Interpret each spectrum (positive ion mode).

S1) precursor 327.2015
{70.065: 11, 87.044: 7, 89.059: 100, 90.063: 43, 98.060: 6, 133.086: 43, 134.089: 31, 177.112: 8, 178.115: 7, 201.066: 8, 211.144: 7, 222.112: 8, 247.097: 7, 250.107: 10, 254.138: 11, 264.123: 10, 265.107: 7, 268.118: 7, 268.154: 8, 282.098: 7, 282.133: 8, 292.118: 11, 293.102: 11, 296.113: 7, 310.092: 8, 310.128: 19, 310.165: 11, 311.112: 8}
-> By mass alone: 133.086 C6H13O3+, 98.060 C5H8NO+, 89.059 C4H9O2+, 87.044 C4H7O2+, 70.065 C4H8N+. Possible markers: 133.086 (polyethylene glycol unit), 89.059 (polyethylene glycol unit). Eluted at 3.0 min.

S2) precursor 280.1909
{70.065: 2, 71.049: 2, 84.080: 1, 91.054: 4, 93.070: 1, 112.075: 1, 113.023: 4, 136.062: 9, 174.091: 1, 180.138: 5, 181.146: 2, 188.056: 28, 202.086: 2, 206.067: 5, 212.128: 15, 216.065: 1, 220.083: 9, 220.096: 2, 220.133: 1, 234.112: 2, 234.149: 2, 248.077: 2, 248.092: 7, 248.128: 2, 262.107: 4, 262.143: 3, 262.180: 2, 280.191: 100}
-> Best ion formula, uncertain: C16H26NO3+. This scan alone may not settle the call. Eluted at 3.0 min.

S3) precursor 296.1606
{74.023: 30 <C2H4NO2+>, 80.049: 10 <C5H6N+>, 99.044: 7 <C5H7O2+>, 105.070: 17 <C8H9+>, 107.085: 10 <C8H11+>, 111.080: 7 <C7H11O+>, 131.085: 8 <C10H11+>, 132.081: 20 <C9H10N+>, 133.065: 14 <C9H9O+>, 149.096: 56 <C10H13O+>, 160.076: 14 <C10H10NO+>, 162.102: 47 <C9H12N3+>, 164.071: 7 <C9H10NO2+>, 165.091: 59 <C10H13O2+>, 176.107: 9 <C11H14NO+>, 178.086: 14 <C10H12NO2+>, 190.122: 13 <C12H16NO+>, 191.107: 33 <C12H15O2+>, 192.102: 34 <C11H14NO2+>, 208.133: 38 <C12H18NO2+ (C2H4N2O2 lost)>, 218.117: 6 <C13H16NO2+ (CH6N2O2 lost)>, 222.112: 7 <C12H16NO3+ (C2H6N2O lost)>, 223.133: 13 <C13H19O3+ (CH3N3O lost)>, 232.133: 10, 238.107: 37 <C12H16NO4+ (C2H6N2 lost)>, 250.144: 90, 254.139: 14 <C13H20NO4+ (CH2N2 lost)>, 296.163: 100 <C14H22N3O4+ precursor>}
-> Best ion formula, uncertain: C14H22N3O4+. Eluted at 3.0 min.

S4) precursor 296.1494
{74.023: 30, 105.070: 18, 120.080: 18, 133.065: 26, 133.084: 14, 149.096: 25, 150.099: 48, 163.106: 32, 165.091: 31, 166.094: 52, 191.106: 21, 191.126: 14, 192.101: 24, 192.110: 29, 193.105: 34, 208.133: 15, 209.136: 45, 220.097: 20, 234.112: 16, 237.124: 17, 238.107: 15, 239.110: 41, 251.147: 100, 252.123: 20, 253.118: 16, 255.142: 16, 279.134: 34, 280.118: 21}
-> Ion formula C15H22NO5+; adduct and structure open. This scan alone may not settle the call. Much of the strong signal is not assigned to this ion. Eluted at 3.0 min.

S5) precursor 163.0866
{55.018: 3 <C3H3O+>, 77.038: 7 <C6H5+ (C3H6N2O lost)>, 79.054: 14 <C6H7+ (C3H4N2O lost)>, 91.054: 15 <C7H7+ (C2H4N2O lost)>, 92.025: 4 <C6H4O+•>, 93.070: 5 <C7H9+ (C2H2N2O lost)>, 95.049: 22 <C6H7O+ (C3H4N2 lost)>, 103.054: 3 <C8H7+ (CH4N2O lost)>, 105.033: 6 <C7H5O+ (C2H6N2 lost)>, 105.045: 11 <C6H5N2+ (C3H6O lost)>, 105.070: 6 <C8H9+ (CH2N2O lost)>, 107.049: 7 <C7H7O+ (C2H4N2 lost)>, 107.085: 8 <C8H11+ (CN2O lost)>, 115.054: 4, 117.070: 9, 118.065: 9 <C8H8N+ (CH3NO lost)>, 121.065: 5 <C8H9O+ (CH2N2 lost)>, 121.076: 3 <C7H9N2+ (C2H2O lost)>, 133.028: 17, 135.044: 24, 135.080: 12, 135.092: 4 <C8H11N2+ (CO lost)>, 136.076: 9 <C8H10NO+ (HCN lost)>, 145.065: 5, 145.076: 9 <C9H9N2+ (H2O lost)>, 145.101: 2, 148.063: 15 <C8H8N2O+•>, 163.087: 100 <C9H11N2O+ precursor>}
-> Ion C9H11N2O+, likely [M+H]+ of C9H10N2O; structure open. Eluted at 3.0 min.

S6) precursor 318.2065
{72.080: 3 <C4H10N+>, 83.049: 1 <C5H7O+>, 86.096: 1 <C5H12N+>, 95.049: 1 <C6H7O+>, 99.044: 1 <C5H7O2+>, 126.054: 2 <C6H8NO2+>, 135.080: 1 <C9H11O+>, 137.059: 1 <C8H9O2+>, 143.085: 1 <C11H11+>, 153.054: 1 <C8H9O3+>, 179.070: 1 <C10H11O3+>, 199.075: 1, 219.133: 2, 244.132: 1 <C15H18NO2+ (C4H10O lost)>, 255.065: 1, 258.111: 2, 265.106: 1, 272.092: 1, 272.128: 1, 274.179: 1 <C17H24NO2+ (C2H4O lost)>, 283.080: 1, 283.116: 1, 300.105: 7, 300.123: 1, 300.159: 1, 300.195: 3 <C19H26NO2+ (H2O lost)>, 301.118: 1, 318.205: 100 <C19H28NO3+ precursor>}
-> Best ion formula, uncertain: C19H28NO3+. This scan alone may not settle the call. Eluted at 3.1 min.

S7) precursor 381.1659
{83.049: 4 <C5H7O+>, 159.080: 3 <C11H11O+>, 164.070: 3 <C9H10NO2+>, 201.091: 3 <C13H13O2+>, 205.086: 4 <C12H13O3+>, 215.070: 4 <C13H11O3+>, 229.086: 4 <C14H13O3+>, 231.101: 4 <C14H15O3+>, 233.080: 3 <C13H13O4+>, 243.101: 3 <C15H15O3+>, 246.113: 3 <C14H16NO3+>, 257.080: 3 <C15H13O4+>, 257.116: 4 <C16H17O3+>, 303.099: 5, 303.134: 7 <C16H19N2O4+ (C2H6O3 lost)>, 317.102: 6 <C17H17O6+ (CH8N2O lost)>, 318.134: 4 <C17H20NO5+ (CH5NO2 lost)>, 321.144: 4 <C16H21N2O5+ (C2H4O2 lost)>, 331.093: 4, 331.129: 9 <C17H19N2O5+ (CH6O2 lost)>, 335.124: 8 <C16H19N2O6+ (C2H6O lost)>, 335.161: 4, 349.103: 8, 349.140: 15 <C17H21N2O6+ (CH4O lost)>, 363.118: 19, 363.155: 22 <C18H23N2O6+ (H2O lost)>, 364.141: 6, 381.166: 100 <C18H25N2O7+ precursor>}
-> Ion C18H25N2O7+, likely [M+H]+ of C18H24N2O7; structure open. Eluted at 3.1 min.

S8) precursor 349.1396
{122.060: 4 <C7H8NO+>, 122.096: 6 <C8H12N+>, 124.076: 4 <C7H10NO+>, 157.101: 4 <C12H13+>, 159.080: 4 <C11H11O+>, 171.080: 4 <C12H11O+>, 173.096: 4 <C12H13O+>, 185.096: 4 <C13H13O+>, 195.125: 9 <C11H17NO2+•>, 196.133: 4 <C11H18NO2+>, 201.091: 6 <C13H13O2+>, 213.091: 5 <C14H13O2+>, 215.106: 6 <C14H15O2+>, 229.086: 4 <C14H13O3+>, 243.101: 6 <C15H15O3+>, 257.117: 5 <C16H17O3+ (CH4N2O3 lost)>, 271.108: 7 <C15H15N2O3+ (C2H6O3 lost)>, 285.112: 5, 289.118: 12 <C15H17N2O4+ (C2H4O2 lost)>, 299.103: 4 <C16H15N2O4+ (CH6O2 lost)>, 303.134: 10 <C16H19N2O4+ (CH2O2 lost)>, 304.118: 4 <C16H18NO5+ (CH3NO lost)>, 305.150: 6 <C16H21N2O4+ (CO2 lost)>, 317.113: 13 <C16H17N2O5+ (CH4O lost)>, 317.150: 9, 331.128: 23 <C17H19N2O5+ (H2O lost)>, 331.166: 12, 349.139: 100 <C17H21N2O6+ precursor>}
-> Ion C17H21N2O6+, likely [M+H]+ of C17H20N2O6; structure open. Eluted at 3.1 min.

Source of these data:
MS platform: Orbitrap Fusion Lumos
Material: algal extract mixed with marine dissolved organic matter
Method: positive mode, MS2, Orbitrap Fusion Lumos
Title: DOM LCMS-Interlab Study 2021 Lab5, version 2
